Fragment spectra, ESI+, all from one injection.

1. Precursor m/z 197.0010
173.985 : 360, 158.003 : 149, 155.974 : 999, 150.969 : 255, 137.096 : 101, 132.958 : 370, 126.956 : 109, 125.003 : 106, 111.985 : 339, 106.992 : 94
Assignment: No annotation. RT 2.0 min.

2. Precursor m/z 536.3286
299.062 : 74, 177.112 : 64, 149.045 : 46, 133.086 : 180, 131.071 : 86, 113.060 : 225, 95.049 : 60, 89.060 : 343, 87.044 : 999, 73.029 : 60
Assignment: C22H50NO13+; most likely C22H46O13 as [M+NH4]+. No structure assigned. (p = 0.82). RT 2.5 min.
Peak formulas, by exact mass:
73.029 C3H5O2+
87.044 C4H7O2+
89.060 C4H9O2+
95.049 C6H7O+
113.060 C6H9O2+
131.071 C6H11O3+
133.086 C6H13O3+
149.045 C5H9O5+
177.112 C8H17O4+

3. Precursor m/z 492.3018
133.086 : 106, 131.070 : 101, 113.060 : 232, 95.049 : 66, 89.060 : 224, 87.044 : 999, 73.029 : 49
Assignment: [M+NH4]+ of C20H42O12; a weak lead is OCCOCCOCCOCCOCCOOCCOCCOCCOCCOCCO or something close to it. Class: Organooxygen compounds. (p = 0.52). RT 2.3 min.
Possible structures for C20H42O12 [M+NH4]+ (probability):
OCCOCCOCCOCCOCCOOCCOCCOCCOCCOCCO, p=0.20
none of these, p=0.80
Peak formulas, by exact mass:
73.029 C3H5O2+
87.044 C4H7O2+
89.060 C4H9O2+
95.049 C6H7O+
113.060 C6H9O2+
131.070 C6H11O3+
133.086 C6H13O3+

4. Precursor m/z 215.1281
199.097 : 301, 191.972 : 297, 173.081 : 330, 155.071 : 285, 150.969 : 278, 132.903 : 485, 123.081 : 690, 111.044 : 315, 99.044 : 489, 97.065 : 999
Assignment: Tentative composition C11H19O4+. (p = 0.90). RT 2.0 min.
Peak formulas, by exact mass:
97.065 C6H9O+
99.044 C5H7O2+
111.044 C6H7O2+
155.071 C8H11O3+
173.081 C8H13O4+
199.097 C10H15O4+

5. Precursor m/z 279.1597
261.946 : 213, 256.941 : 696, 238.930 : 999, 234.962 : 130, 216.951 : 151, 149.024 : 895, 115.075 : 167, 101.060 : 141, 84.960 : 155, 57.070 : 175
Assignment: C16H23O4+; most likely C16H22O4 as [M+H]+. No structure assigned. Much of the strong signal is not assigned to this ion. RT 2.0 min.

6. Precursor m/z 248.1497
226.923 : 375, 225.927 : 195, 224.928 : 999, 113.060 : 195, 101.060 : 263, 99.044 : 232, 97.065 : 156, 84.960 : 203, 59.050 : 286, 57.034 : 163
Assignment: C11H22NO5+; most likely C11H18O5 as [M+NH4]+. No structure assigned. Much of the strong signal is not assigned to this ion. RT 2.1 min.

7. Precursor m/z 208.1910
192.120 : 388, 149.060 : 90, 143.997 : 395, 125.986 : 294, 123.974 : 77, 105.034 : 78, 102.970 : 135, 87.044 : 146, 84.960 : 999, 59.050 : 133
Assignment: Tentative composition C10H26NO3+. The call may need more than this one scan. Much of the strong signal is not assigned to this ion. RT 2.0 min.

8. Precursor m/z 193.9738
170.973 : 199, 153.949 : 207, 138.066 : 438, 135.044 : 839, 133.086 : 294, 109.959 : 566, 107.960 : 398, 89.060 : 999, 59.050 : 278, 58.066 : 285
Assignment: Not annotated. RT 2.2 min.

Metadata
MS platform: Q Exactive
Method: C18 positive mode DDA Q Exactive
Run type: blank
Data set: Maternal Infant Mouse Antibiotics
Keywords: antibiotics, milk
